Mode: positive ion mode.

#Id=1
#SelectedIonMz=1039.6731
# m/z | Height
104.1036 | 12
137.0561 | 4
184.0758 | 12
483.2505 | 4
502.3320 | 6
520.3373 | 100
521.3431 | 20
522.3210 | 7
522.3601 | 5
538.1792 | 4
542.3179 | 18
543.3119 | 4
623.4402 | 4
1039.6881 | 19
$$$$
Ion formula probably C52H101N2O14P2+. Much of the strong signal is not assigned to this ion. RT 6.5 min.

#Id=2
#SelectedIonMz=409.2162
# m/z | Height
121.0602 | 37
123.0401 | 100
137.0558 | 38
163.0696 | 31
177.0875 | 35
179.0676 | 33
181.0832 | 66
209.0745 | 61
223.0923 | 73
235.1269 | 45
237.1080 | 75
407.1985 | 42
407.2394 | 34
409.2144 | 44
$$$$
Ion formula probably C20H34NaO7+. This spectrum alone may not be enough to confirm it. RT 12.3 min.
Peaks: m/z 409.2144 precursor | m/z 237.1080 C11H18NaO4+ | m/z 235.1269 C12H20NaO3+ | m/z 223.0923 C10H16NaO4+ | m/z 177.0875 C9H14NaO2+ | m/z 137.0558 C6H10NaO2+ | m/z 123.0401 C5H8NaO2+ | m/z 121.0602 C6H10NaO+

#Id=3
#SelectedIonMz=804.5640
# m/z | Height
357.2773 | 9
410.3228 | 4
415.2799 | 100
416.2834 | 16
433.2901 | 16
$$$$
Ion formula probably C39H82NO15+. This spectrum alone may not be enough to confirm it. RT 6.3 min.
Chance of each structure for C39H78O15 [M+NH4]+: CCCCCCCCCCCCCOCCOCCOCCOCCOCCOCCOCCOCCOCCOCCOCCOCCOCC(=O)O (24%) | something else (76%)
Peaks: m/z 433.2901 C26H41O5+ | m/z 415.2799 C26H39O4+ | m/z 357.2773 C24H37O2+

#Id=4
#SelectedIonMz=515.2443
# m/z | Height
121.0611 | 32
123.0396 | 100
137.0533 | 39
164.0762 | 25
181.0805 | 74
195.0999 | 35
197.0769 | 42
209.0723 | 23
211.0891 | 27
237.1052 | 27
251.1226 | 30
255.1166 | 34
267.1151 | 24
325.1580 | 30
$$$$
Ion formula probably C21H35N6O9+. This spectrum alone may not be enough to confirm it. RT 8.4 min.
Peaks: m/z 237.1052 C8H17N2O6+ | m/z 195.0999 C11H15O3+ | m/z 121.0611 C3H9N2O3+

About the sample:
MS platform: maXis
Study design: Fecal cultures were incubated with microbially conjugated bile acids (amino acid conjugates of Gly, Ile, Leu, Phe, Tyr) at three concentrations. Blanks, extraction blanks, no-sample wells and unexposed fecal samples serve as controls.
Method: LC-MS maXis
Run type: blank
Study: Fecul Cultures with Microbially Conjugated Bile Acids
